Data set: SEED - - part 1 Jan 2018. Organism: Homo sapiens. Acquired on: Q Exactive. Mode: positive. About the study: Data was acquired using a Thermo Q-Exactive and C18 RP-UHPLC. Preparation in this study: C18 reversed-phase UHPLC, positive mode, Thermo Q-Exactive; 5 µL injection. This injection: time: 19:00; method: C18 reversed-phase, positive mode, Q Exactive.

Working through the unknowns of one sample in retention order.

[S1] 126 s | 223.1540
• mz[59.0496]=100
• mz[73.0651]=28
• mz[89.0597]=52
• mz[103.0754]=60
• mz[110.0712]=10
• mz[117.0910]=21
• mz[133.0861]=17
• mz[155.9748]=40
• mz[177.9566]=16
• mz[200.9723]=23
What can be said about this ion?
Ion C10H23O5+, likely [M+H]+ of C10H22O5; structure open. Likely class: Organooxygen compounds. (p = 1.00).
Chance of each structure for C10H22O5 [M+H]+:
- 30% Tetraglyme, COCCOCCOCCOCCOC
- 3% 3,6,9,12-Tetraoxatetradecan-1-ol, CCOCCOCCOCCOCCO
- 67% other
Annotated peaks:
- 59.0496 = C3H7O+
- 73.0651 = C4H9O+
- 89.0597 = C4H9O2+
- 103.0754 = C5H11O2+
- 117.0910 = C6H13O2+
- 133.0861 = C6H13O3+ (C4H10O2 lost)

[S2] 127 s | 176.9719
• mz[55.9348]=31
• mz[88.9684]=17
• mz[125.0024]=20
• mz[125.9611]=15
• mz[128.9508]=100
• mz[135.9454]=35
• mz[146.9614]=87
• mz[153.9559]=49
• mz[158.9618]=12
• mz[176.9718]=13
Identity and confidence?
Reads as inorganic or metal-containing ion. (p = 0.80)

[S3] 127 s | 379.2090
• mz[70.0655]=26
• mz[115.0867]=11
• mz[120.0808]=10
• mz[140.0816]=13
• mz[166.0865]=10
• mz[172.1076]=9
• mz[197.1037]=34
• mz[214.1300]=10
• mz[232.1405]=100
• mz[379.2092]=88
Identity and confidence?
[M+H]+ of C17H26N6O4; probably Gly-Arg-Phe, NCC(=O)NC(CCCN=C(N)N)C(=O)NC(Cc1ccccc1)C(=O)O or a near isomer. Likely class: Polypeptides. (p = 0.72).
Chance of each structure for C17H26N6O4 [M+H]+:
- 72% Gly-Arg-Phe, NCC(=O)NC(CCCN=C(N)N)C(=O)NC(Cc1ccccc1)C(=O)O
- 28% other
Annotated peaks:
- 70.0655 = C4H8N+
- 115.0867 = C5H11N2O+
- 120.0808 = C8H10N+
- 140.0816 = C6H10N3O+
- 166.0865 = C9H12NO2+
- 172.1076 = C7H14N3O2+
- 197.1037 = C8H13N4O2+
- 214.1300 = C8H16N5O2+
- 232.1405 = C8H18N5O3+
- 379.2092 = C17H27N6O4+ precursor

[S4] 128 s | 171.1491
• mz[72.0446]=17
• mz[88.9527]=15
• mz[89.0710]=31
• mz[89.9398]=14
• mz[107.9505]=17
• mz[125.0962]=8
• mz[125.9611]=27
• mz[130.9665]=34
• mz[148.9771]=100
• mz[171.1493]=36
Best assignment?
Tentative composition C9H19N2O+. Some main peaks are unassigned, so the spectrum may be mixed.

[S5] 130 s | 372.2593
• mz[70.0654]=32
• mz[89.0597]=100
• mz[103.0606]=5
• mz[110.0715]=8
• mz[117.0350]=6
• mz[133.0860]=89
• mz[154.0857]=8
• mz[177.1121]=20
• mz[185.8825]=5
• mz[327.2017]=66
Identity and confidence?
Tentative composition C16H38NO8+. Likely class: Organooxygen compounds. (p = 0.87).
Annotated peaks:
- 89.0597 = C4H9O2+
- 133.0860 = C6H13O3+
- 154.0857 = C8H12NO2+
- 177.1121 = C8H17O4+
- 327.2017 = C14H31O8+ (C2H7N lost)

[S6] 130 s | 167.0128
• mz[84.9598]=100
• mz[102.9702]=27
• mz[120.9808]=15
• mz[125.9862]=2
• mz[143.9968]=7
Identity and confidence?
Reads as inorganic or metal-containing ion. (p = 0.80)

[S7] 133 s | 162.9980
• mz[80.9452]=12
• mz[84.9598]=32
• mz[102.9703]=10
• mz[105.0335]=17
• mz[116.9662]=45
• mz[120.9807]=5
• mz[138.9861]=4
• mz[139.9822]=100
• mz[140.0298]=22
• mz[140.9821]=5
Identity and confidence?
Reads as inorganic or metal-containing ion. A better scan would help confirm this. (p = 0.78)

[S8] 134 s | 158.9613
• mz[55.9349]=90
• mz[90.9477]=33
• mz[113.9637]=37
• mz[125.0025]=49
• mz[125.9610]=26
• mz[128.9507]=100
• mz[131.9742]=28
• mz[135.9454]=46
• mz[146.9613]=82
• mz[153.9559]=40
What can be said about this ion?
Reads as inorganic or metal-containing ion. (p = 0.80)

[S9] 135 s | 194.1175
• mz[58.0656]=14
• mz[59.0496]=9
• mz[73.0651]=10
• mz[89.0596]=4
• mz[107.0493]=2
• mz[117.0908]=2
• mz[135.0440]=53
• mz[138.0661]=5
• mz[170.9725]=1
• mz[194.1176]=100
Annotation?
[M]+ of C11H16NO2; best candidate, uncertain: (4-carboxyphenyl)methyl-trimethylazanium, C[N+](C)(C)Cc1ccc(C(=O)O)cc1. (p = 0.54).
Chance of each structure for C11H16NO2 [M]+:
- 54% (4-carboxyphenyl)methyl-trimethylazanium, C[N+](C)(C)Cc1ccc(C(=O)O)cc1
- 6% (3-carboxyphenyl)methyl-trimethylazanium, C[N+](C)(C)Cc1cccc(C(=O)O)c1
- 40% other
Annotated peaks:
- 58.0656 = C3H8N+
- 59.0496 = C3H7O+
- 73.0651 = C4H9O+
- 135.0440 = C8H7O2+ (C3H9N lost)
- 194.1176 = C11H16NO2+ precursor

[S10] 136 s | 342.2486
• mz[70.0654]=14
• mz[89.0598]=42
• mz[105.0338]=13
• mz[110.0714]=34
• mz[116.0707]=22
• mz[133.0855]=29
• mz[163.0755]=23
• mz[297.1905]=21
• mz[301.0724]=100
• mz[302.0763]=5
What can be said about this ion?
Tentative composition C15H36NO7+. A better scan would help confirm this. (p = 0.77).
Annotated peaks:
- 89.0598 = C4H9O2+
- 105.0338 = C7H5O+
- 133.0855 = C6H13O3+
- 163.0755 = C10H11O2+
- 297.1905 = C13H29O7+ (C2H7N lost)

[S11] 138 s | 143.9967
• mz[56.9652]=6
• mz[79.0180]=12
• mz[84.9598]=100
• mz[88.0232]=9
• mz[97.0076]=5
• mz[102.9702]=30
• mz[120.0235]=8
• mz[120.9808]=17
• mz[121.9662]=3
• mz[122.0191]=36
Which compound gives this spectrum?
Reads as inorganic or metal-containing ion. (p = 0.80)

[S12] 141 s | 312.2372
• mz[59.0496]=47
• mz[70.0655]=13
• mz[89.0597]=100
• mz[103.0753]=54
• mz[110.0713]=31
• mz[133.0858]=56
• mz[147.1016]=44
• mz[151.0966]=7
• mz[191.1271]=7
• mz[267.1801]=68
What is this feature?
Tentative composition C14H34NO6+. This spectrum alone may not be enough to confirm it. (p = 0.51).
Annotated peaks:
- 59.0496 = C3H7O+
- 89.0597 = C4H9O2+
- 103.0753 = C5H11O2+
- 133.0858 = C6H13O3+
- 147.1016 = C7H15O3+
- 151.0966 = C6H15O4+
- 267.1801 = C12H27O6+ (C2H7N lost)

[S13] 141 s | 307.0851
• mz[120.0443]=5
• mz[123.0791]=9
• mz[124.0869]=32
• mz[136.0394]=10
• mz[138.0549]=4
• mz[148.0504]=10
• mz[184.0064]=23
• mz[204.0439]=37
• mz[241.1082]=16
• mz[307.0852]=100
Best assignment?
[M+H]+ of C13H14N4O3S, probably Cc1cc(C)nc(NS(=O)(=O)c2ccc(NC=O)cc2)n1. Likely class: Benzene and substituted derivatives. (p = 0.73).
Chance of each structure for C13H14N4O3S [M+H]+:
- 73% Cc1cc(C)nc(NS(=O)(=O)c2ccc(NC=O)cc2)n1
- 27% other
Annotated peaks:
- 120.0443 = C7H6NO+
- 123.0791 = C6H9N3+•
- 124.0869 = C6H10N3+
- 136.0394 = C7H6NO2+
- 138.0549 = C7H8NO2+
- 148.0504 = C7H6N3O+
- 184.0064 = C7H6NO3S+
- 204.0439 = C6H10N3O3S+
- 241.1082 = C13H13N4O+ (H2O2S lost)
- 307.0852 = C13H15N4O3S+ precursor

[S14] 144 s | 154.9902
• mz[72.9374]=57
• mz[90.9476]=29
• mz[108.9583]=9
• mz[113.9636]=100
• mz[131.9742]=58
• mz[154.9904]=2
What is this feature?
Reads as inorganic or metal-containing ion. (p = 0.80)

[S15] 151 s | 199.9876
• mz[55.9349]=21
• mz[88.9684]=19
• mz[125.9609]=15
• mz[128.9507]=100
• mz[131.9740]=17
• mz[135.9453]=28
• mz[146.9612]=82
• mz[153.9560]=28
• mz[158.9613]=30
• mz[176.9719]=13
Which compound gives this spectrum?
Reads as inorganic or metal-containing ion. (p = 0.80)

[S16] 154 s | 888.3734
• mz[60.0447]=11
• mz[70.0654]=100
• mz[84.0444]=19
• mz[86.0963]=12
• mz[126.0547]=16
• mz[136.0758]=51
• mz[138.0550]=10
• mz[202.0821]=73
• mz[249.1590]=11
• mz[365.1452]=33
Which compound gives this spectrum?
Ion C39H54N9O15+, likely [M+H]+ of C39H53N9O15; structure open. (p = 0.77).
Annotated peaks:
- 60.0447 = C2H6NO+
- 70.0654 = C4H8N+
- 84.0444 = C4H6NO+
- 86.0963 = C5H12N+
- 126.0547 = C6H8NO2+
- 136.0758 = C8H10NO+
- 138.0550 = C7H8NO2+
- 202.0821 = C7H12N3O4+
- 249.1590 = C14H21N2O2+

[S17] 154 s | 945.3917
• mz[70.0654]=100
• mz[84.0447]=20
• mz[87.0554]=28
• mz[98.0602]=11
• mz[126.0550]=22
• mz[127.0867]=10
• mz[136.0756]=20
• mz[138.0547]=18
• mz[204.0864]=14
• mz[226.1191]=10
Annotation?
Low-mass fragments fit 138.0547 C7H8NO2+, 136.0756 C8H10NO+, 127.0867 C6H11N2O+, 126.0550 C6H8NO2+, 98.0602 C5H8NO+, 87.0554 C3H7N2O+, 84.0447 C4H6NO+, 70.0654 C4H8N+. No confident formula. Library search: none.

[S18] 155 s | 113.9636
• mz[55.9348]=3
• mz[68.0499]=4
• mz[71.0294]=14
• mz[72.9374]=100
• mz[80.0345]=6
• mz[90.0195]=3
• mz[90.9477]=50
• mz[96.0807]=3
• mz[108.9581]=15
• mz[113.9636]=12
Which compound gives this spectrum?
Probably not a sample metabolite as such: iron adduct ion, FeC2H4NO+. (p = 0.97)

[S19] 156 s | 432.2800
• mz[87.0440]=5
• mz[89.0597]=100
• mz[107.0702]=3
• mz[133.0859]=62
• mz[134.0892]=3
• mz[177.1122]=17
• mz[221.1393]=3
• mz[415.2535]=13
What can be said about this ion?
[M+NH4]+ of C18H38O10, probably Nonaethylene glycol, OCCOCCOCCOCCOCCOCCOCCOCCOCCO. Likely class: Organooxygen compounds. (p = 0.88).
Chance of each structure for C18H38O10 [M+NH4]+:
- 88% Nonaethylene glycol, OCCOCCOCCOCCOCCOCCOCCOCCOCCO
- 12% other
Annotated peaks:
- 87.0440 = C4H7O2+
- 89.0597 = C4H9O2+
- 133.0859 = C6H13O3+
- 177.1122 = C8H17O4+
- 415.2535 = C18H39O10+ (NH3 lost)

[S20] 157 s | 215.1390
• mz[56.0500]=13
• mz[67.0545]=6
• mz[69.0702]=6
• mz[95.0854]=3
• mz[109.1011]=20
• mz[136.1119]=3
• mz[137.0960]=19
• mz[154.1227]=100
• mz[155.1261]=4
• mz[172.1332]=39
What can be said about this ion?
[M+H]+ of C10H18N2O3, probably Dethiobiotin, CC1NC(=O)NC1CCCCCC(=O)O. (p = 0.78).
Chance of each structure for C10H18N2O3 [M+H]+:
- 78% Dethiobiotin, CC1NC(=O)NC1CCCCCC(=O)O
- 22% other
Annotated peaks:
- 56.0500 = C3H6N+
- 67.0545 = C5H7+
- 69.0702 = C5H9+
- 109.1011 = C8H13+
- 137.0960 = C9H13O+ (CH6N2O2 lost)
- 154.1227 = C9H16NO+ (CH3NO2 lost)
- 172.1332 = C9H18NO2+ (HNCO lost)

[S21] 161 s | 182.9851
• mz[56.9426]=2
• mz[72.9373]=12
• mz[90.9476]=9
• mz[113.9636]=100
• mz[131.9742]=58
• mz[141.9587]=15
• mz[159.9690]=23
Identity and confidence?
Reads as inorganic or metal-containing ion. (p = 0.80)

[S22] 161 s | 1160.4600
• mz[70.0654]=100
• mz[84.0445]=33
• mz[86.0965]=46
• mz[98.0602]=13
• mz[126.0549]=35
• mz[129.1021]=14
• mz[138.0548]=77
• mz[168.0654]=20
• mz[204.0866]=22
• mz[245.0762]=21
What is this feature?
Low-mass fragments fit 168.0654 C8H10NO3+, 138.0548 C7H8NO2+, 129.1021 C6H13N2O+, 126.0549 C6H8NO2+, 98.0602 C5H8NO+, 86.0965 C5H12N+, 84.0445 C4H6NO+, 70.0654 C4H8N+. No confident formula. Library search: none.

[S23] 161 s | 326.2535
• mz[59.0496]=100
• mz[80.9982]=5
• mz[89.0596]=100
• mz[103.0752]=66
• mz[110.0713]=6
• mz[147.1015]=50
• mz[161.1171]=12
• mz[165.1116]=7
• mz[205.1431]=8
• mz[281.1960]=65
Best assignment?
Tentative composition C15H36NO6+. (p = 0.62).
Annotated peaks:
- 59.0496 = C3H7O+
- 89.0596 = C4H9O2+
- 103.0752 = C5H11O2+
- 147.1015 = C7H15O3+
- 161.1171 = C8H17O3+
- 165.1116 = C7H17O4+
- 281.1960 = C13H29O6+ (C2H7N lost)

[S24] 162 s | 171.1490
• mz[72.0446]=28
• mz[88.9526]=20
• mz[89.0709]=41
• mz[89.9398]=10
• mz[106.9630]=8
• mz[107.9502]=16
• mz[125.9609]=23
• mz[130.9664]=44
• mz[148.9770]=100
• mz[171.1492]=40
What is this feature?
Tentative composition C9H19N2O+. Some main peaks are unassigned, so the spectrum may be mixed.

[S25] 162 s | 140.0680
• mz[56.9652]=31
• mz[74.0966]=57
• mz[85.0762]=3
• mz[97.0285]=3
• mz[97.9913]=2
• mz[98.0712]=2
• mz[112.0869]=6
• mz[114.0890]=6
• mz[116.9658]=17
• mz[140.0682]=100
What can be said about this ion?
The ion is C5H11NNaO2+. This ion alone may not settle the call. Some main peaks are unassigned, so the spectrum may be mixed.

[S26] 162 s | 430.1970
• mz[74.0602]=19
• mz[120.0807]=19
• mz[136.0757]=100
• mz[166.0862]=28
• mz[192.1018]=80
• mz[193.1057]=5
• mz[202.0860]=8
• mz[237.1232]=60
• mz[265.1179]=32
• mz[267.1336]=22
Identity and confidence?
[M+H]+ of C22H27N3O6; probably Tyr-Thr-Phe, CC(O)C(NC(=O)C(N)Cc1ccc(O)cc1)C(=O)NC(Cc1ccccc1)C(=O)O or a near isomer. Likely class: Carboxylic acids and derivatives. (p = 0.76).
Chance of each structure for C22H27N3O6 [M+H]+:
- 76% Tyr-Thr-Phe, CC(O)C(NC(=O)C(N)Cc1ccc(O)cc1)C(=O)NC(Cc1ccccc1)C(=O)O
- 24% other
Annotated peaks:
- 74.0602 = C3H8NO+
- 120.0807 = C8H10N+
- 136.0757 = C8H10NO+
- 166.0862 = C9H12NO2+
- 192.1018 = C11H14NO2+
- 202.0860 = C12H12NO2+
- 237.1232 = C12H17N2O3+
- 265.1179 = C13H17N2O4+
- 267.1336 = C13H19N2O4+

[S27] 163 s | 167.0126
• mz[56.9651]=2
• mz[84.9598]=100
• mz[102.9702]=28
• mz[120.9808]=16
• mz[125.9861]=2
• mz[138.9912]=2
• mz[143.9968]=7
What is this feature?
Reads as inorganic or metal-containing ion. (p = 0.80)

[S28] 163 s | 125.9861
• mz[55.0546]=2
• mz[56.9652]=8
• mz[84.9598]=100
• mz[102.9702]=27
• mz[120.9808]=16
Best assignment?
Probably not a sample metabolite as such: calcium adduct ion, CaC3H4NO2+. (p = 0.65)

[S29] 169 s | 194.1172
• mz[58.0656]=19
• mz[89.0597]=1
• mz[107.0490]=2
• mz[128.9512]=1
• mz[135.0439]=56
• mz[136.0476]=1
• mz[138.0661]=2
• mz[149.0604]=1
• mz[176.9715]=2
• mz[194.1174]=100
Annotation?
[M]+ of C11H16NO2; best candidate, uncertain: (4-carboxyphenyl)methyl-trimethylazanium, C[N+](C)(C)Cc1ccc(C(=O)O)cc1. (p = 0.57).
Chance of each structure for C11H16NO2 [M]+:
- 57% (4-carboxyphenyl)methyl-trimethylazanium, C[N+](C)(C)Cc1ccc(C(=O)O)cc1
- 6% (3-carboxyphenyl)methyl-trimethylazanium, C[N+](C)(C)Cc1cccc(C(=O)O)c1
- 37% other
Annotated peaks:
- 58.0656 = C3H8N+
- 135.0439 = C8H7O2+ (C3H9N lost)
- 194.1174 = C11H16NO2+ precursor

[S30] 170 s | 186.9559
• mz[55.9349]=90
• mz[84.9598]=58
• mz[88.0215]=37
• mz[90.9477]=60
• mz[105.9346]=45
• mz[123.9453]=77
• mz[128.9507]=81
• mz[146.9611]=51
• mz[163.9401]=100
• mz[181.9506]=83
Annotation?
Reads as inorganic or metal-containing ion. (p = 0.80)

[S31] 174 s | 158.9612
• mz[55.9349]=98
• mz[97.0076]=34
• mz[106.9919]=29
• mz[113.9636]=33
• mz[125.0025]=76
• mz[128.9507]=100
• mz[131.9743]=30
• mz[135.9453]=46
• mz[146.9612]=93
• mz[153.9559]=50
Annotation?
Reads as inorganic or metal-containing ion. (p = 0.80)

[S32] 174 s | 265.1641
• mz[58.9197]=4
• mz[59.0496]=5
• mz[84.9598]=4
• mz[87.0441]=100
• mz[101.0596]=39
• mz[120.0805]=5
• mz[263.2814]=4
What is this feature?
[M+H]+ of C12H24O6; best candidate, uncertain: 18-Crown-6, C1COCCOCCOCCOCCOCCO1. (p = 0.52).
Chance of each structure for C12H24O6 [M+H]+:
- 52% 18-Crown-6, C1COCCOCCOCCOCCOCCO1
- 5% 2-[2-[2-(2-ethoxyethoxy)ethoxy]ethoxy]ethyl acetate, CCOCCOCCOCCOCCOC(C)=O (in silico)
- 43% other
Annotated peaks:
- 59.0496 = C3H7O+
- 87.0441 = C4H7O2+
- 101.0596 = C5H9O2+

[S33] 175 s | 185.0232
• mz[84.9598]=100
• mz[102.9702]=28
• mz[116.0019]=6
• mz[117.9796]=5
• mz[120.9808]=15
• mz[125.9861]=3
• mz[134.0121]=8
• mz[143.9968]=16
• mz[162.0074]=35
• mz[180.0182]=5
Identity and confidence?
Probably not a sample metabolite as such: calcium adduct ion, CaC5H9N2O3+. (p = 0.93)

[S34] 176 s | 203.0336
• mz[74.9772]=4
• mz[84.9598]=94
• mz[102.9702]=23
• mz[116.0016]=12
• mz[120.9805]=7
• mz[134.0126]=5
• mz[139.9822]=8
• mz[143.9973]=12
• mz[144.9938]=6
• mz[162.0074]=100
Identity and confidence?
Probably not a sample metabolite as such: calcium adduct ion, CaC5H11N2O4+. (p = 0.66)
